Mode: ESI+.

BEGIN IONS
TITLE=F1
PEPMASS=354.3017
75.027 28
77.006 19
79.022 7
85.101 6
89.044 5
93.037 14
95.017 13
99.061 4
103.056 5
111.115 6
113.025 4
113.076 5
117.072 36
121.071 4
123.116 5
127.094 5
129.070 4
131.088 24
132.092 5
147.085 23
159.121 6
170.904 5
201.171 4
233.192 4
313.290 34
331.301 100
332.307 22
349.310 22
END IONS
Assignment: Tentative composition C21H40NO3+. A better scan would help confirm this. Much of the strong signal is not assigned to this ion. Retention time: 6.8 min.

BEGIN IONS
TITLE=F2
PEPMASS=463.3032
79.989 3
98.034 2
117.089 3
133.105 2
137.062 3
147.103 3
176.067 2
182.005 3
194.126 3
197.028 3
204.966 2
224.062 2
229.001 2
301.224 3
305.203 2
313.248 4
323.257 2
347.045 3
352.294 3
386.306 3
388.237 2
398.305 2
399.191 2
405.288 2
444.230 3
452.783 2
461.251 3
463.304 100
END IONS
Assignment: Ion formula C25H44NaO6+; adduct and structure open. This ion alone may not settle the call. Retention time: 6.4 min.

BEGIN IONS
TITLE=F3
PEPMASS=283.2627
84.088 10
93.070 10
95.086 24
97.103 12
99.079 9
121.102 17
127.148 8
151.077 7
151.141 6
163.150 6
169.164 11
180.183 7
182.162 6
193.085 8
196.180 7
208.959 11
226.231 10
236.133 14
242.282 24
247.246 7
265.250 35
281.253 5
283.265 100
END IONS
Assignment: Ion formula C18H35O2+; adduct and structure open. Retention time: 6.8 min.

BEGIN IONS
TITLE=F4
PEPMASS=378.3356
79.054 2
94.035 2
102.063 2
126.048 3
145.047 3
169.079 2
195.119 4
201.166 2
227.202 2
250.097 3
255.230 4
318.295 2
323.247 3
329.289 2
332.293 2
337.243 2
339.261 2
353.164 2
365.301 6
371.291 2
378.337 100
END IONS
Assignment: Tentative composition C24H44NO2+. A better scan would help confirm this. Retention time: 7.1 min.

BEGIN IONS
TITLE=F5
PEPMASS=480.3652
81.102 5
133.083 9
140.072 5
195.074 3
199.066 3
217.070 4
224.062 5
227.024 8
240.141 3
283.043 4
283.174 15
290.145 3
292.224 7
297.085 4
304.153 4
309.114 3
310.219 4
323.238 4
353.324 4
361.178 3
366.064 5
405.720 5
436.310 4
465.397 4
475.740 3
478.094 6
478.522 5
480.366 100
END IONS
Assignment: Tentative composition C26H51NNaO5+. This ion alone may not settle the call. Retention time: 6.8 min.

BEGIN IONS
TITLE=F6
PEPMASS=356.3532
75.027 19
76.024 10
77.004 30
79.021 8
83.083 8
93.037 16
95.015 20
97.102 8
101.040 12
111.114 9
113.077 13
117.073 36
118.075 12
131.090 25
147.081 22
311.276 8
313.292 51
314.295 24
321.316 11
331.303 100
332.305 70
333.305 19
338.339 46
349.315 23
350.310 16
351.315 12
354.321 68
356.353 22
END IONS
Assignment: Tentative composition C22H46NO2+. Much of the strong signal is not assigned to this ion. Retention time: 7.1 min.

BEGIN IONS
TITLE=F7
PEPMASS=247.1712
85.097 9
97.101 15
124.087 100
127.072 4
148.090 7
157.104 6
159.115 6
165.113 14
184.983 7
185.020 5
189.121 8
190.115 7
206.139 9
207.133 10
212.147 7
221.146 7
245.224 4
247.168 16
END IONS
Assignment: The ion at 124.087 would be the monomer if this is a proton-bound dimer. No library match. Ranked ion formulas (unconfirmed): C13H27O2S+ 0.19. By mass alone: 97.101 C7H13+. Retention time: 7.2 min.

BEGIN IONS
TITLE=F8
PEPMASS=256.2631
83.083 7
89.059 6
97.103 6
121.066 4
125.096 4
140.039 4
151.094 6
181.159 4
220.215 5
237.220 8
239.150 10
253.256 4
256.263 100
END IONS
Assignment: Ion formula C16H34NO+; adduct and structure open. A better scan would help confirm this. Retention time: 7.0 min.

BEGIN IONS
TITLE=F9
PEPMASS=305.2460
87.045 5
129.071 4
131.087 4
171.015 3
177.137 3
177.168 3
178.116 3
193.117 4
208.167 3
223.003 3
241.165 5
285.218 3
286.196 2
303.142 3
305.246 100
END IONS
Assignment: Tentative composition C20H33O2+. A better scan would help confirm this. Retention time: 6.9 min.

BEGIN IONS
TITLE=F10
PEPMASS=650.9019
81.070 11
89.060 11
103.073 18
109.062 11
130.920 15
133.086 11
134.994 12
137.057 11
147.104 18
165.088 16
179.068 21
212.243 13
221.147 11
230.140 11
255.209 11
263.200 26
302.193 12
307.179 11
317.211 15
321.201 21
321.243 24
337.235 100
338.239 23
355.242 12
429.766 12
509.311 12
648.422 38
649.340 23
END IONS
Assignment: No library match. Formula: undetermined. By mass alone: 89.060 C4H9O2+, 81.070 C6H9+. Retention time: 6.5 min.

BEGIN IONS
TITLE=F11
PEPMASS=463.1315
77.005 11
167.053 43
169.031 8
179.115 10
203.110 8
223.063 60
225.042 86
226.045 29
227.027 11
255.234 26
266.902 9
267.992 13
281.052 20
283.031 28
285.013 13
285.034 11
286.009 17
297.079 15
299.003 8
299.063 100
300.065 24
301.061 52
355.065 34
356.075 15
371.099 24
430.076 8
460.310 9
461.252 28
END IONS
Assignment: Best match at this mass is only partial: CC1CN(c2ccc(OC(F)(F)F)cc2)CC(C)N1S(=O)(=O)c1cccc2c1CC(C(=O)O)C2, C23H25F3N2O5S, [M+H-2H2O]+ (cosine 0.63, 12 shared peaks). Formula: undetermined. Retention time: 7.0 min.

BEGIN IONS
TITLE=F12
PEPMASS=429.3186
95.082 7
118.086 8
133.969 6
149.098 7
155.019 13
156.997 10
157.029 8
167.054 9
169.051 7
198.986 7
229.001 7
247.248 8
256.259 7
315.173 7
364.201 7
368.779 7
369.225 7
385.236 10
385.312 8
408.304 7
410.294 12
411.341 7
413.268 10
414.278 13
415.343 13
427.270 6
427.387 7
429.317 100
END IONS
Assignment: Tentative composition C24H45O6+. A better scan would help confirm this. Retention time: 6.6 min.

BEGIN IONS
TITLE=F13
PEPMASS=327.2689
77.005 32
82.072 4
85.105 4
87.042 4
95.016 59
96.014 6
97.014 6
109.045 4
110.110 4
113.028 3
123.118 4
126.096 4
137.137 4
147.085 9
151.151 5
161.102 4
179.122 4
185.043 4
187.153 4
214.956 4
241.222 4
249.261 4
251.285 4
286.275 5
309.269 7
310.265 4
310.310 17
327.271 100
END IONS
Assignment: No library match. Formula: undetermined. Retention time: 6.5 min.

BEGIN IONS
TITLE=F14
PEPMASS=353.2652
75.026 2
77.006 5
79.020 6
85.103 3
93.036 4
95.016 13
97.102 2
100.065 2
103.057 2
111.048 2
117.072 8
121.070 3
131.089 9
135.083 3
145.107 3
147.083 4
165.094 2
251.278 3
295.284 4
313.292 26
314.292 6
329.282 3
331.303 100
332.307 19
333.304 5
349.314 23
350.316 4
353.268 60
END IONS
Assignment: Ion formula C19H38NaO4+; adduct and structure open. This ion alone may not settle the call. Much of the strong signal is not assigned to this ion. Retention time: 7.2 min.

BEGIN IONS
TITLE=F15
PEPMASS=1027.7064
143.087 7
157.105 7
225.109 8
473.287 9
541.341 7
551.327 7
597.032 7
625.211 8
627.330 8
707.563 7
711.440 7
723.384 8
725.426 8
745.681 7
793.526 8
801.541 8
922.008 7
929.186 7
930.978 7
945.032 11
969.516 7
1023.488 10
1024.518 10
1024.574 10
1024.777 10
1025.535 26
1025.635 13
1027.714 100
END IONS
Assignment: Tentative composition C51H104NaO18+. This ion alone may not settle the call. Retention time: 6.9 min.

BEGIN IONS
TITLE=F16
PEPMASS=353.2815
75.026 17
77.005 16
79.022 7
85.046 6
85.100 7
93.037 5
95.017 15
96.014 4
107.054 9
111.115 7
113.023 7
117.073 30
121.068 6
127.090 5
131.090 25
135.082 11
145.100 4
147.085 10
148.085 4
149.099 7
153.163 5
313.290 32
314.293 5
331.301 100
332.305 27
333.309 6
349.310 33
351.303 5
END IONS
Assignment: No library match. Formula: undetermined. By mass alone: 113.023 C5H5O3+, 85.100 C6H13+. Retention time: 7.1 min.

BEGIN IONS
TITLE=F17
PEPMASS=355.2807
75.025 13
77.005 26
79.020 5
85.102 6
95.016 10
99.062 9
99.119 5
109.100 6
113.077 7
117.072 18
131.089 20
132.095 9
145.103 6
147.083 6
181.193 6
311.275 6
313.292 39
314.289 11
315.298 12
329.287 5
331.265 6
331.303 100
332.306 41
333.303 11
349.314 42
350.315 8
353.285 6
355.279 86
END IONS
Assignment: Tentative composition C19H40NaO4+. This ion alone may not settle the call. Much of the strong signal is not assigned to this ion. Retention time: 6.8 min.

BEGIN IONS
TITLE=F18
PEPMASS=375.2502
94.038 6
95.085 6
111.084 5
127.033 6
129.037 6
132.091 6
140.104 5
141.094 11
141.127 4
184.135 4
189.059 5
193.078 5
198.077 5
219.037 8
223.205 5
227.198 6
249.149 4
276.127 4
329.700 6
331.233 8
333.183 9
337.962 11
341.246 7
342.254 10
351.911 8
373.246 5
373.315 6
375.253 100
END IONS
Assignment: Tentative composition C21H36NaO4+. A better scan would help confirm this. Retention time: 6.5 min.

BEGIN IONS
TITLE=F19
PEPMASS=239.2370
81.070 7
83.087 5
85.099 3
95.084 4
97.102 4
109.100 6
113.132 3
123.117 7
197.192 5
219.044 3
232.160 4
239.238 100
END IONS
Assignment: Tentative composition C16H31O+. Possibly formed in the source. Retention time: 6.7 min.

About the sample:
Mass spectrometer: maXis
Study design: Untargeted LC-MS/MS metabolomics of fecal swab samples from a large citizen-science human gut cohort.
Run type: blank
Title: AmericanGut3K dataset
Repository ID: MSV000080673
